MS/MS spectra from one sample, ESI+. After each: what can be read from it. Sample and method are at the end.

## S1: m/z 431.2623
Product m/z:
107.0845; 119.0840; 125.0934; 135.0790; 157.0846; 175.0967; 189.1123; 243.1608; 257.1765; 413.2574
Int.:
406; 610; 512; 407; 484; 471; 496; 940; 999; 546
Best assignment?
Fragments: 189.1123 C9H17O4+, 175.0967 C8H15O4+, 157.0846 C8H13O3+, 135.0790 C9H11O+, 125.0934 C8H13O+, 119.0840 C9H11+. Ion C22H39O8+, likely [M+H]+ of C22H38O8; structure open. Eluted at 5.7 min.
Candidates for C22H38O8 [M+H]+, with the chance of each: CC(C)(COC(=O)CCCCCCCC(=O)O)COC(=O)CCCCCCC(=O)O (in silico): 0.19 | something else: 0.81

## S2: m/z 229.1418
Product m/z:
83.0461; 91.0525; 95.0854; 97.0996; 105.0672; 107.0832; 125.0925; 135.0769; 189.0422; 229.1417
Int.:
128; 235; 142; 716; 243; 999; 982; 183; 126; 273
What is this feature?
Neutral losses: C5H8O4 to 97.0996. Ion formula probably C12H21O4+. Another ion of the same compound would help confirm this. Eluted at 3.9 min.

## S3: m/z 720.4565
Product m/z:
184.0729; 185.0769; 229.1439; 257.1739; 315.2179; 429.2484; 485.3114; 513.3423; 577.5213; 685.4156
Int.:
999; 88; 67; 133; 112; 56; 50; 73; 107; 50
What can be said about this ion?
Main product ions: 685.4156 C40H62O7P+, 257.1739 C14H25O4+. A weak lead: PC 32:7, C40H67NO8P, [M]+. Eluted at 7.0 min.

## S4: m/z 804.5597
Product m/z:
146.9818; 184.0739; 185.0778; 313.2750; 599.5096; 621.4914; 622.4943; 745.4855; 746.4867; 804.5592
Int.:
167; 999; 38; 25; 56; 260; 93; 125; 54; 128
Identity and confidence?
Neutral losses: C3H9N to 745.4855. Ion formula probably C46H79NO8P+. A better scan would help confirm this. Eluted at 7.9 min.

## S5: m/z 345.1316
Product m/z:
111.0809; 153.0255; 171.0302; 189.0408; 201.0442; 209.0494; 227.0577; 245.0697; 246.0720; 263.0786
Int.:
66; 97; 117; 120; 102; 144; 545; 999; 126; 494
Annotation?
Ion formula probably C17H22NaO6+. Another ion of the same compound would help confirm this. Much of the strong signal is not assigned to this ion. Eluted at 4.0 min.

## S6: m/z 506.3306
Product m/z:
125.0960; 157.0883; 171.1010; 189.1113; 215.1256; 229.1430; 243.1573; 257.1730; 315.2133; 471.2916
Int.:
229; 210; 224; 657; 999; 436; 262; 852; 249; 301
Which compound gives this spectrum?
Neutral losses: H2O + NH3 to 471.2916. Main product ions: 257.1730 C14H25O4+, 215.1256 C11H19O4+. Ion formula probably C25H48NO9+. Eluted at 6.0 min.

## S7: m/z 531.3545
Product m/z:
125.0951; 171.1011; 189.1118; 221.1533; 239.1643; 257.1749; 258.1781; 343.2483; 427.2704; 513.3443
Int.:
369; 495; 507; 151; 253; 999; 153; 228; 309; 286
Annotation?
Neutral losses: H2O to 513.3443. Ion formula probably C28H51O9+. Another ion of the same compound would help confirm this. Eluted at 6.6 min.

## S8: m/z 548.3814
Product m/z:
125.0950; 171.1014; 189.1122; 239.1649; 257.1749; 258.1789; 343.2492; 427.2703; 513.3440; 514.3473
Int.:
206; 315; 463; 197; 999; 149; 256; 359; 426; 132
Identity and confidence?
Neutral losses: H2O + NH3 to 513.3440. Assigned ions: 513.3440 C28H49O8+, 189.1122 C9H17O4+. Ion formula probably C28H54NO9+. Eluted at 6.7 min.

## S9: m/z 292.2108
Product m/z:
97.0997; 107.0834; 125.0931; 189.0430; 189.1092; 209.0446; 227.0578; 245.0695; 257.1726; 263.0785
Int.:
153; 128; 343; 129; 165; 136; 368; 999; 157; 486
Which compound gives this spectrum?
Neutral losses: H2O + NH3 to 257.1726. Ion formula probably C14H30NO5+. Another ion of the same compound would help confirm this. Much of the strong signal is not assigned to this ion. Eluted at 4.6 min.

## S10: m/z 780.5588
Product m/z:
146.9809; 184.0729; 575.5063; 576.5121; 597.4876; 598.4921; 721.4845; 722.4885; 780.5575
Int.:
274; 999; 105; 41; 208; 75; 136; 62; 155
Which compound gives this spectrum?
Neutral losses: C3H9N to 721.4845. Ion formula probably C42H80NNaO8P+. Likely class: Glycerophospholipids. Eluted at 9.4 min.

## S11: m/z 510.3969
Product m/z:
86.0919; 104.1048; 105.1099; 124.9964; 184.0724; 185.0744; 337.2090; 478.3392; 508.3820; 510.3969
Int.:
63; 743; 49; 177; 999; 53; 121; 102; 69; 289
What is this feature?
Fragment formulas: 337.2090 C16H34O5P+, 104.1048 C5H14NO+. Likely the lipid LPC O-18:0 (C26H56NO6P, [M+H]+). Eluted at 7.5 min.

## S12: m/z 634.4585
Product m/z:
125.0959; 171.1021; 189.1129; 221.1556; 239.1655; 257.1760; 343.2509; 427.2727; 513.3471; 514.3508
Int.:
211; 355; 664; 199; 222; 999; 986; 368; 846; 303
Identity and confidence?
Ion formula probably C33H64NO10+. Eluted at 7.3 min.

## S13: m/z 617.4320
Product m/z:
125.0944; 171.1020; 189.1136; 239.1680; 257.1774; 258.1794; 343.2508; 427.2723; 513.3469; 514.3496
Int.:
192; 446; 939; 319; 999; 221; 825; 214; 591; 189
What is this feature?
Peaks explained: 171.1020 C9H15O3+, 125.0944 C8H13O+. Ion C33H61O10+, likely [M+H]+ of C33H60O10; structure open. Eluted at 7.3 min.

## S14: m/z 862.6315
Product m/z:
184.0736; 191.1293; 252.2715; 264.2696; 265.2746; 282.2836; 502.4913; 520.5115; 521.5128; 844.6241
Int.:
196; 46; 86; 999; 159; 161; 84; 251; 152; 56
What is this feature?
A weak lead: Hex2Cer 34:1;O2, C46H87NO13, [M+H]+. Eluted at 9.3 min.

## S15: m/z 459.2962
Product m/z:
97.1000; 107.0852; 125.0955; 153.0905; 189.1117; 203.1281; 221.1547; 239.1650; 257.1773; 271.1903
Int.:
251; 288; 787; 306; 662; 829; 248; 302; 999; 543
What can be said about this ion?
Fragment formulas: 271.1903 C15H27O4+, 203.1281 C10H19O4+, 189.1117 C9H17O4+, 125.0955 C8H13O+. Ion C24H43O8+, likely [M+H]+ of C24H42O8; structure open. Likely class: Fatty Acyls. Eluted at 6.7 min.
Candidates for C24H42O8 [M+H]+, with the chance of each: COC(=O)CCCCCCCC(=O)OCC(C)(C)COC(=O)CCCCCCCC(=O)O (in silico): 0.19 | something else: 0.81

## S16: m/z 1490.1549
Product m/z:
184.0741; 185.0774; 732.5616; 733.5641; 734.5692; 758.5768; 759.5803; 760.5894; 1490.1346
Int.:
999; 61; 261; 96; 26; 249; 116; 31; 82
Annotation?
Likely the lipid SM 36:2;O3 (C41H81N2O7P, [2M+H]+). Another ion of the same compound would help confirm this. Eluted at 8.5 min.

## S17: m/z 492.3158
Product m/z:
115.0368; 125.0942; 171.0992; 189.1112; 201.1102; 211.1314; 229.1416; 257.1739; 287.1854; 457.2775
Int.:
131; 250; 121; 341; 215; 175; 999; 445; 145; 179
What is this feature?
Neutral losses: H2O + NH3 to 457.2775. Ion C24H46NO9+, likely [M+NH4]+ of C24H42O9; structure open. A better scan would help confirm this. Eluted at 5.8 min.

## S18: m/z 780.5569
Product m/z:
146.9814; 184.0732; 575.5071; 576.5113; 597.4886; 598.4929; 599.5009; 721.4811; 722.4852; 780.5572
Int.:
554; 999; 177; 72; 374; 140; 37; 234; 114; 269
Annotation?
Neutral losses: C3H9N to 721.4811. Peaks explained: 721.4811 C41H70O8P+, 146.9814 C4H4O4P+. A weak lead: PC 36:5, C44H78NO8P, [M+H]+. Eluted at 10.0 min.

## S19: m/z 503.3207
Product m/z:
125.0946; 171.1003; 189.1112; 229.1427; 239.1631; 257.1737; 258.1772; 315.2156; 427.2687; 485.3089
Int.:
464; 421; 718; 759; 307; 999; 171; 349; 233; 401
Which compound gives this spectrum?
Neutral losses: H2O to 485.3089. Ion formula probably C26H47O9+. Eluted at 6.2 min.

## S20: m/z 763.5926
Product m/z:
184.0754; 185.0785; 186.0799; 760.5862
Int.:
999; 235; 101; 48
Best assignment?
Ion formula probably C41H84N2O8P+. Eluted at 9.3 min.

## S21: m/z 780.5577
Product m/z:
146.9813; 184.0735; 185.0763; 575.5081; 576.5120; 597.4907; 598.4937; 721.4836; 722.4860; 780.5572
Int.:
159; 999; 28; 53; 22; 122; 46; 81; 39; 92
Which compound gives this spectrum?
Ion formula probably C42H80NNaO8P+. Likely class: Glycerophospholipids. Eluted at 8.9 min.

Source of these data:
Source: Homo sapiens
Mass spectrometer: maXis
Material: plasma
Study: S aureus infection biomarkers
